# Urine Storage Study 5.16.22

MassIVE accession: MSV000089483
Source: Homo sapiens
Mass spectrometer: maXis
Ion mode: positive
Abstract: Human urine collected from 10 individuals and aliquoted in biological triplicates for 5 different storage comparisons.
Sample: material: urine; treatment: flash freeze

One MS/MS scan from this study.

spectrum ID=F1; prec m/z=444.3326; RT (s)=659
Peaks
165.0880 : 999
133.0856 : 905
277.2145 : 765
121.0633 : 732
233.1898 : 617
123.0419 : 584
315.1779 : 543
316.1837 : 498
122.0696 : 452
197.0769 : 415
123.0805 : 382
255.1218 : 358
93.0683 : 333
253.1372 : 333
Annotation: C24H46NO6+; most likely C24H42O6 as [M+NH4]+. No structure assigned.
